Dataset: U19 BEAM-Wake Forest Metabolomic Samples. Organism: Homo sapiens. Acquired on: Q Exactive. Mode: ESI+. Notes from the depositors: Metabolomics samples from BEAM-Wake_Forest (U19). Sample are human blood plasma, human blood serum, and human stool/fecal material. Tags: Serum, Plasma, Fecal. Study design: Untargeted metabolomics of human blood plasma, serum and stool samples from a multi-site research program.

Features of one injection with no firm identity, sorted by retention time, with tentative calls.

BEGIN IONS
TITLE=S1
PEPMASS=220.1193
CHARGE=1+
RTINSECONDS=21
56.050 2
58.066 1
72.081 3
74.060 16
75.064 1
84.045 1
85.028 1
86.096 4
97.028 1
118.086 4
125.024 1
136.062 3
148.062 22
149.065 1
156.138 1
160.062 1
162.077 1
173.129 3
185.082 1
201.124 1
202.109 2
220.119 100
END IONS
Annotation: Ion formula probably C10H14N5O+. (p = 0.81)

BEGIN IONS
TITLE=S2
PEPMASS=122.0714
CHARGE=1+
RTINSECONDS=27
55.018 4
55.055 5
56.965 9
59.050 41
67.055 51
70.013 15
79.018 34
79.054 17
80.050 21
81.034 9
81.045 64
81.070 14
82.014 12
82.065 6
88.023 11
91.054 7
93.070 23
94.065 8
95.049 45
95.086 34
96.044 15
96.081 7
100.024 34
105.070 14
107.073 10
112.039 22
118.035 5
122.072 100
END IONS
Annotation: The ion is C6H8N3+. This scan alone may not settle the call.

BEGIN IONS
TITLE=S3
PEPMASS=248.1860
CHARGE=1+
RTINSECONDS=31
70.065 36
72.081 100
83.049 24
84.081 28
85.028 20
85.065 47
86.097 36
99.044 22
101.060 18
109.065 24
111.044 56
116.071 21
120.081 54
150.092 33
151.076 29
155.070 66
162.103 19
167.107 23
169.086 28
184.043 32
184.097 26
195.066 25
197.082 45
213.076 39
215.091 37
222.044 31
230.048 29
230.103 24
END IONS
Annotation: Ion formula probably C12H26NO4+. (p = 0.59)

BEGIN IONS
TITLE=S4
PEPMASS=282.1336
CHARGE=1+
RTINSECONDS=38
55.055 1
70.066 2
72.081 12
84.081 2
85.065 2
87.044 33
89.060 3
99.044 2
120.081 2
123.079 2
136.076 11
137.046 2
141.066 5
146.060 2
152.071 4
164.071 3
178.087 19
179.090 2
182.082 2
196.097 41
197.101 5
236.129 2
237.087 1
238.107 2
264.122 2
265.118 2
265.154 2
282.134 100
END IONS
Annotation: Precursor loses C6H10O4 to 136.076. Fragment formulas: 196.097 C10H14NO3+, 178.087 C10H12NO2+, 152.071 C8H10NO2+, 136.076 C8H10NO+, 87.044 C4H7O2+, 72.081 C4H10N+. [M+H]+ of C14H19NO5; best candidate, uncertain: Sanfetrinem, COC1CCCC2C1=C(C(=O)O)N1C(=O)C(C(C)O)C21. (p = 0.58).
Chance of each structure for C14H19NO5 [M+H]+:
- Sanfetrinem, COC1CCCC2C1=C(C(=O)O)N1C(=O)C(C(C)O)C21 58%
- COC1CCC2C(=C(C(=O)O)N3C(=O)C(C(C)O)C23)C1 12%
- COC12CCCCC1=C(C(=O)O)N1C(=O)C(C(C)O)C12 4%
- none of these 26%

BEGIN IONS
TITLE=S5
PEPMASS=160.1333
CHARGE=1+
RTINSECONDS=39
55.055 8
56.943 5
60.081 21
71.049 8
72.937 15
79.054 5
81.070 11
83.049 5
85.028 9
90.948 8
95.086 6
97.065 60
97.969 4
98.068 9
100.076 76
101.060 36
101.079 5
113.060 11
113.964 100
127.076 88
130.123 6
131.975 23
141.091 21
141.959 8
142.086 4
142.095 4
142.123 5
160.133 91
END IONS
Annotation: Precursor loses C3H9N to 101.060. Assigned ions: 101.060 C5H9O2+, 100.076 C5H10NO+, 97.065 C6H9O+, 85.028 C4H5O2+, 81.070 C6H9+, 60.081 C3H10N+. The ion is C8H18NO2+.

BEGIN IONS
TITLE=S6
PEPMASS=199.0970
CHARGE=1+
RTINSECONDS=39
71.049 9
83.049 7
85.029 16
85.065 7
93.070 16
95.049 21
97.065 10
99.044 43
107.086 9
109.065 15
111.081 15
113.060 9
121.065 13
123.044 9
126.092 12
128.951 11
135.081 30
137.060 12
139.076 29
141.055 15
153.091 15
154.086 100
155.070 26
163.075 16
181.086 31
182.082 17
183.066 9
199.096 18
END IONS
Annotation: Precursor loses H2O to 181.086, 2 H2O to 163.075, C2H4O2 to 139.076, CH2O2 + H2O to 135.081. The ion is C10H15O4+. (p = 0.93)

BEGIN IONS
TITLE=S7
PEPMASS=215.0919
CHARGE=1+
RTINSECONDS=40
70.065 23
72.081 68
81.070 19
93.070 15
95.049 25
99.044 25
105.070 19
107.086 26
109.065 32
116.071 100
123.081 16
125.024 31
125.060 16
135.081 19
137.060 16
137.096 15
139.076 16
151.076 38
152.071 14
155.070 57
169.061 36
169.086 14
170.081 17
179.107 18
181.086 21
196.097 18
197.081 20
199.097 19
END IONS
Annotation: Precursor loses H2O to 197.081, CH2O2 to 169.086, C2H4O2 to 155.070, CH2O2 + H2O to 151.076. Fragments with one fitting formula: 169.061 C7H9N2O3+, 155.070 C8H11O3+, 151.076 C9H11O2+, 109.065 C7H9O+, 72.081 C4H10N+.

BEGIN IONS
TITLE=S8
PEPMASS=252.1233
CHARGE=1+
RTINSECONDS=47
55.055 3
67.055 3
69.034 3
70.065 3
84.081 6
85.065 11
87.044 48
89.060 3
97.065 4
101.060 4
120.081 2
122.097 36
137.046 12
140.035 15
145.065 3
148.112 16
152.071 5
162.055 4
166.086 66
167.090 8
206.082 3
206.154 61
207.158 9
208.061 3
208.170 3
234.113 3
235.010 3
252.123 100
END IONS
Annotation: Fragments: 166.086 C9H12NO2+, 148.112 C10H14N+, 122.097 C8H12N+, 87.044 C4H7O2+. Ion C13H18NO4+, likely [M+H]+ of C13H17NO4; structure open. (p = 0.72).
Chance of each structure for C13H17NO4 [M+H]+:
- CC(O)C1C(=O)N2C(C(=O)O)=C3CCCCC3C12 33%
- cladosporiumin E, CC(C)=C1NC(=O)C(=C(O)C=CCC(C)O)C1=O 4%
- none of these 63%
